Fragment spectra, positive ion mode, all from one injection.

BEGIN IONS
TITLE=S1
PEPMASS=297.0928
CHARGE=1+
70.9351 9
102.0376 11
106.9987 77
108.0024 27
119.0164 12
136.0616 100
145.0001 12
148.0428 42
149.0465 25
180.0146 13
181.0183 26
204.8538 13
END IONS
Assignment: [M+H]+ of C10H20N2O4S2, probably Penicillamine disulfide, CC(C)(SSC(C)(C)C(N)C(=O)O)C(N)C(=O)O. Likely class: Carboxylic acids and derivatives. RT 328 s. Energy setting: 35.
Candidates for C10H20N2O4S2 [M+H]+, with the chance of each: Penicillamine disulfide, CC(C)(SSC(C)(C)C(N)C(=O)O)C(N)C(=O)O (72%) | CCNC(CSSCC(NCC)C(=O)O)C(=O)O (in silico) (3%) | not listed (25%)
Fragment ions: 180.0146 C5H10NO2S2+ (piece *SSC(C)(C)C(N)C(=O)O) | 149.0465 C6H13S2+ | 148.0428 C5H10NO2S+ (piece *SC(C)(C)C(N)C(=O)O) | 136.0616 C4H10NO4+ | 119.0164 C4H7O2S+ | 106.9987 C3H7S2+ | 102.0376 C4H8NS+

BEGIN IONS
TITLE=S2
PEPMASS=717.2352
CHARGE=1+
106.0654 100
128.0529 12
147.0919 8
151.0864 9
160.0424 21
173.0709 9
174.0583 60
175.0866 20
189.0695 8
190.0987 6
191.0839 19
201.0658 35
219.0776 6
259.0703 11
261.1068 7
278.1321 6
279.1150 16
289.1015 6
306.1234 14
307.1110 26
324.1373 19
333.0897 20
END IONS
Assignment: Tentatively CC1(C)SC(CN(C(=O)O)C(=O)C(NC(=O)C(NC(=O)C(N)c2ccccc2)C2NC(C(=O)O)C(C)(C)S2)c2ccccc2)NC1C(=O)O or a related isomer (C32H40N6O9S2, [M+H]+). Likely class: Carboxylic acids and derivatives. RT 193 s. Energy setting: 35.
Candidates for C32H40N6O9S2 [M+H]+, with the chance of each: CC1(C)SC(CN(C(=O)O)C(=O)C(NC(=O)C(NC(=O)C(N)c2ccccc2)C2NC(C(=O)O)C(C)(C)S2)c2ccccc2)NC1C(=O)O (23%) | CC1(C)SC(C(NC(=O)C(NC(=O)C(NC(=O)C(N)c2ccccc2)C2NC(C(=O)O)C(C)(C)S2)c2ccccc2)C(=O)O)NC1C(=O)O (16%) | not listed (61%)
Fragment ions: 278.1321 C14H20N3OS+ | 261.1068 C14H17N2OS+ | 259.0703 C5H15N4O6S+ | 219.0776 C11H11N2O3+ | 190.0987 C10H12N3O+ | 175.0866 C10H11N2O+ | 174.0583 C7H12NO2S+ | 173.0709 C10H9N2O+ | 160.0424 C6H10NO2S+ | 151.0864 C8H11N2O+ | 147.0919 C9H11N2+ | 128.0529 C6H10NS+ | 106.0654 C7H8N+

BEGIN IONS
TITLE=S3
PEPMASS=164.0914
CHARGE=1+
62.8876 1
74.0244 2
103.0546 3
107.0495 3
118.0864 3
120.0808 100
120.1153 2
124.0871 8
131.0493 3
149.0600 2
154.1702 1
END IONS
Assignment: The ion is C6H14NO4+. This scan alone may not settle the call. Much of the strong signal is not assigned to this ion. RT 288 s. Energy setting: 35.

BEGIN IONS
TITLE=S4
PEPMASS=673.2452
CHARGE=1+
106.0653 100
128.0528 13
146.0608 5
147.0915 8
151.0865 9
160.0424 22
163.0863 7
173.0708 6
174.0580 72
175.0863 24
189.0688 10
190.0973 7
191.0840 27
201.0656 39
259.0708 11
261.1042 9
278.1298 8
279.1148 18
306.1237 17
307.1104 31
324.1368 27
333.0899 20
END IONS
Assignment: Tentatively CC1(C)SC(CNC(=O)C(NC(=O)C(NC(=O)C(N)c2ccccc2)C2NC(C(=O)O)C(C)(C)S2)c2ccccc2)NC1C(=O)O or a related isomer (C31H40N6O7S2, [M+H]+). Likely class: Carboxylic acids and derivatives. RT 113 s. Energy setting: 35.
Candidates for C31H40N6O7S2 [M+H]+, with the chance of each: CC1(C)SC(CNC(=O)C(NC(=O)C(NC(=O)C(N)c2ccccc2)C2NC(C(=O)O)C(C)(C)S2)c2ccccc2)NC1C(=O)O (41%) | not listed (59%)
Fragment ions: 190.0973 C10H12N3O+ | 189.0688 C7H13N2O2S+ | 175.0863 C10H11N2O+ | 174.0580 C7H12NO2S+ | 173.0708 C10H9N2O+ | 163.0863 C9H11N2O+ | 160.0424 C6H10NO2S+ | 151.0865 C8H11N2O+ | 147.0915 C9H11N2+ | 146.0608 C9H8NO+ | 128.0528 C6H10NS+ | 106.0653 C7H8N+

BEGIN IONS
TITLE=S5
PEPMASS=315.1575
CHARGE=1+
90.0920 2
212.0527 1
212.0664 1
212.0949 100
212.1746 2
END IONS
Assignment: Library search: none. Ranked ion formulas (unconfirmed): C13H24N4O3P+ (score 0.18, explains 76%). RT 648 s. Energy setting: 35.

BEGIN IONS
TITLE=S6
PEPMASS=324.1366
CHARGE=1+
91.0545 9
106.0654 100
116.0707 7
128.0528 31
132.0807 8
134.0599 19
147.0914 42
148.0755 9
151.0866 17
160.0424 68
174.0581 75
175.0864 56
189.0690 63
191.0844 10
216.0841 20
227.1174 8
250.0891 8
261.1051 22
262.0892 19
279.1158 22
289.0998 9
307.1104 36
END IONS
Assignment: [M+H]+ of C15H21N3O3S, probably CC1(C)SC(CNC(=O)C(N)c2ccccc2)NC1C(=O)O. Likely class: Carboxylic acids and derivatives. RT 142 s. Energy setting: 35.
Candidates for C15H21N3O3S [M+H]+, with the chance of each: CC1(C)SC(CNC(=O)C(N)c2ccccc2)NC1C(=O)O (71%) | not listed (29%)
Fragment ions: 307.1104 C15H19N2O3S+ | 289.0998 C15H17N2O2S+ | 279.1158 C14H19N2O2S+ | 262.0892 C14H16NO2S+ | 261.1051 C14H17N2OS+ | 250.0891 C13H16NO2S+ | 227.1174 C14H15N2O+ | 216.0841 C13H14NS+ | 191.0844 C7H15N2O2S+ (piece *NCC1NC(C(=O)O)C(C)(C)S1) | 189.0690 C7H13N2O2S+ (piece *NCC1NC(C(=O)O)C(C)(C)S1) | 175.0864 C10H11N2O+ | 174.0581 C7H12NO2S+ (piece *CC1NC(C(=O)O)C(C)(C)S1) | 160.0424 C6H10NO2S+ (piece *C1NC(C(=O)O)C(C)(C)S1) | 151.0866 C8H11N2O+ (piece *NC(=O)C(N)c1ccccc1) | 148.0755 C9H10NO+ | 147.0914 C9H11N2+ | 134.0599 C8H8NO+ (piece *C(=O)C(N)c1ccccc1) | 132.0807 C9H10N+ | 128.0528 C6H10NS+ | 116.0707 C5H10NO2+ | 106.0654 C7H8N+ (piece *C(N)c1ccccc1) | 91.0545 C7H7+ benzyl/tropylium

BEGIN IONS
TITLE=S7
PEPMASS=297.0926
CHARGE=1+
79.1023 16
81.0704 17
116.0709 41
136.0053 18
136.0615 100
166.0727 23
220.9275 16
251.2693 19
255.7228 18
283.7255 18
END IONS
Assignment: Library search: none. Ranked ion formulas (unconfirmed): C9H17N2O9+ (score 0.08, explains 41%). Low-mass fragments fit 81.0704 C6H9+. RT 373 s. Energy setting: 35.

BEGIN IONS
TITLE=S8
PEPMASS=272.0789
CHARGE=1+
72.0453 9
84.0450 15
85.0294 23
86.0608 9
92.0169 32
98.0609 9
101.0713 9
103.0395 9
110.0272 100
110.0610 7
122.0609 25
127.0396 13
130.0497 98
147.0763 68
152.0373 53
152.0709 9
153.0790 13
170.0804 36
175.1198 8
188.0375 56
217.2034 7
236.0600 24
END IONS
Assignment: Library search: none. No confident formula. Neutral losses: 2 H2O to 236.0600, C6H10O5 to 110.0272, C6H12O6 to 92.0169. Low-mass fragments fit 152.0709 C8H10NO2+, 130.0497 C5H8NO3+, 127.0396 C6H7O3+, 122.0609 C7H8NO+, 110.0610 C6H8NO+, 103.0395 C4H7O3+, 101.0713 C4H9N2O+, 98.0609 C5H8NO+, 86.0608 C4H8NO+, 85.0294 C4H5O2+, 84.0450 C4H6NO+, 72.0453 C3H6NO+. RT 443 s. Energy setting: 35.

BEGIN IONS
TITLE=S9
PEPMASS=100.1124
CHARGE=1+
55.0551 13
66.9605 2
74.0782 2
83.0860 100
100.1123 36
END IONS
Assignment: The ion is C6H14N+. This scan alone may not settle the call. RT 676 s. Energy setting: 35.
Fragment ions: 100.1123 precursor | 83.0860 C6H11+ | 55.0551 C4H7+

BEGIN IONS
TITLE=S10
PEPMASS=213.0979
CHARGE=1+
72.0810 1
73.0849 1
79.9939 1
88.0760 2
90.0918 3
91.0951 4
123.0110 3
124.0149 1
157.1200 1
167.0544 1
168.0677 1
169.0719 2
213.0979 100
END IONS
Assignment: The ion is C7H18NO4S+. The selected precursor is its M+1 isotope peak. RT 1453 s. Energy setting: 35.

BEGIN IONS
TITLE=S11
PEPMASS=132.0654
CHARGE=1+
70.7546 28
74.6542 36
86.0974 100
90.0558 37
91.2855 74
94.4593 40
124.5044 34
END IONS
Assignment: Likely formula C5H9NO3 ([M+H]+, ion C5H10NO3+). Much of the strong signal is not assigned to this ion. The spectrum may be mixed. RT 785 s. Energy setting: 35.

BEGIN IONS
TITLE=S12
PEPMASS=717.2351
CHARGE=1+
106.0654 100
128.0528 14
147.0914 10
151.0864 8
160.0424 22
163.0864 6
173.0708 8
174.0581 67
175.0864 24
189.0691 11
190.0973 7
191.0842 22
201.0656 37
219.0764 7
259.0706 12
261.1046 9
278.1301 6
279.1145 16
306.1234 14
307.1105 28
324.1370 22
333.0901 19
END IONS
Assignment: Tentatively CC1(C)SC(CN(C(=O)O)C(=O)C(NC(=O)C(NC(=O)C(N)c2ccccc2)C2NC(C(=O)O)C(C)(C)S2)c2ccccc2)NC1C(=O)O or a related isomer (C32H40N6O9S2, [M+H]+). RT 240 s. Energy setting: 35.
Candidates for C32H40N6O9S2 [M+H]+, with the chance of each: CC1(C)SC(CN(C(=O)O)C(=O)C(NC(=O)C(NC(=O)C(N)c2ccccc2)C2NC(C(=O)O)C(C)(C)S2)c2ccccc2)NC1C(=O)O (34%) | CC1(C)SC(C(NC(=O)C(NC(=O)C(NC(=O)C(N)c2ccccc2)C2NC(C(=O)O)C(C)(C)S2)c2ccccc2)C(=O)O)NC1C(=O)O (16%) | not listed (50%)
Fragment ions: 279.1145 C17H15N2O2+ | 261.1046 C5H17N4O8+ | 219.0764 C11H11N2O3+ | 190.0973 C10H12N3O+ | 189.0691 C7H13N2O2S+ | 175.0864 C10H11N2O+ | 174.0581 C7H12NO2S+ | 173.0708 C10H9N2O+ | 163.0864 C9H11N2O+ | 160.0424 C6H10NO2S+ | 151.0864 C8H11N2O+ | 147.0914 C9H11N2+ | 128.0528 C6H10NS+ | 106.0654 C7H8N+

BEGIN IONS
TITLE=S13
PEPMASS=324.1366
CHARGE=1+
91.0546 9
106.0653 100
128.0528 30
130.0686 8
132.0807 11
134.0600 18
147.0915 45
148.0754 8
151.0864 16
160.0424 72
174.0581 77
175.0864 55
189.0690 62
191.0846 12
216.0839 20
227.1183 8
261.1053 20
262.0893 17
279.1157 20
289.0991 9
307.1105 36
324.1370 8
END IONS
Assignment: [M+H]+ of C15H21N3O3S, probably CC1(C)SC(CNC(=O)C(N)c2ccccc2)NC1C(=O)O. Likely class: Carboxylic acids and derivatives. RT 118 s. Energy setting: 35.
Candidates for C15H21N3O3S [M+H]+, with the chance of each: CC1(C)SC(CNC(=O)C(N)c2ccccc2)NC1C(=O)O (71%) | not listed (29%)
Fragment ions: 324.1370 precursor | 307.1105 C15H19N2O3S+ | 279.1157 C14H19N2O2S+ | 262.0893 C14H16NO2S+ | 261.1053 C14H17N2OS+ | 227.1183 C14H15N2O+ | 216.0839 C13H14NS+ | 191.0846 C7H15N2O2S+ (piece *NCC1NC(C(=O)O)C(C)(C)S1) | 189.0690 C7H13N2O2S+ (piece *NCC1NC(C(=O)O)C(C)(C)S1) | 175.0864 C10H11N2O+ | 174.0581 C7H12NO2S+ (piece *CC1NC(C(=O)O)C(C)(C)S1) | 160.0424 C6H10NO2S+ (piece *C1NC(C(=O)O)C(C)(C)S1) | 151.0864 C8H11N2O+ (piece *NC(=O)C(N)c1ccccc1) | 148.0754 C9H10NO+ | 147.0915 C9H11N2+ | 134.0600 C8H8NO+ (piece *C(=O)C(N)c1ccccc1) | 132.0807 C9H10N+ | 130.0686 C6H12NS+ | 128.0528 C6H10NS+ | 106.0653 C7H8N+ (piece *C(N)c1ccccc1) | 91.0546 C7H7+ benzyl/tropylium

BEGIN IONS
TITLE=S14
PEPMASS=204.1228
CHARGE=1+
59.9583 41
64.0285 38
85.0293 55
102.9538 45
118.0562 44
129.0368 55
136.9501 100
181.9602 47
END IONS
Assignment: Ion formula probably C9H18NO4+. Much of the strong signal is not assigned to this ion. The spectrum may be mixed. RT 651 s. Energy setting: 35.

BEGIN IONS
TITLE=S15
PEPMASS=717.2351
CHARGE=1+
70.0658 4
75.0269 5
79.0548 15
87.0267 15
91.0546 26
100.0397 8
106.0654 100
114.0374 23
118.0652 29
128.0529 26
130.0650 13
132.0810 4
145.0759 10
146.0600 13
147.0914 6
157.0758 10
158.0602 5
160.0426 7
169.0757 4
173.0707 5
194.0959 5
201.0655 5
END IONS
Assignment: Ion formula probably C32H41N6O9S2+. RT 285 s. Energy setting: 70.
Candidates for C32H40N6O9S2 [M+H]+, with the chance of each: CC1(C)SC(C(NC(=O)C(NC(=O)C(NC(=O)C(N)c2ccccc2)C2NC(C(=O)O)C(C)(C)S2)c2ccccc2)C(=O)O)NC1C(=O)O (40%) | CC1(C)SC(CN(C(=O)O)C(=O)C(NC(=O)C(NC(=O)C(N)c2ccccc2)C2NC(C(=O)O)C(C)(C)S2)c2ccccc2)NC1C(=O)O (3%) | not listed (57%)
Fragment ions: 173.0707 C10H9N2O+ | 160.0426 C6H10NO2S+ | 158.0602 C10H8NO+ | 157.0758 C10H9N2+ | 147.0914 C9H11N2+ | 146.0600 C9H8NO+ | 145.0759 C9H9N2+ | 132.0810 C9H10N+ | 130.0650 C9H8N+ | 128.0529 C6H10NS+ | 118.0652 C8H8N+ | 114.0374 C5H8NS+ | 106.0654 C7H8N+ | 100.0397 C4H6NO2+ | 91.0546 C7H7+ | 87.0267 C4H7S+ | 79.0548 C6H7+ | 75.0269 C3H7S+ | 70.0658 C4H8N+

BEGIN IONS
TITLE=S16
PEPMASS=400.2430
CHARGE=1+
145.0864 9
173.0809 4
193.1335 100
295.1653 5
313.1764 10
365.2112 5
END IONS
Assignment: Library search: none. Ranked ion formulas (unconfirmed): C19H34N3O6+ (score 0.87, explains 91%). The first would be C19H33N3O6 as [M+H]+. Under C19H34N3O6+: assigned ions: 313.1764 C15H25N2O5+, 295.1653 C15H23N2O4+, 193.1335 C11H17N2O+, 173.0809 C8H13O4+, 145.0864 C7H13O3+. RT 1220 s. Energy setting: 35.

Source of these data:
Organism: Mus musculus
MS platform: Thermo Q Exactive Orbitrap
Preparation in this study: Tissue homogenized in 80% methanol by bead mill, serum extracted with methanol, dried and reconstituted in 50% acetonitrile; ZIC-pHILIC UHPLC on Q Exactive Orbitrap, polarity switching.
Genotype: Akita diabetic dam
Treatment: 13C-glucose infusion of dam for 3 hours
Material: fetal heart
Health: diabetic pregnancy (hyperglycemic)
Time: embryonic day 12
Dataset: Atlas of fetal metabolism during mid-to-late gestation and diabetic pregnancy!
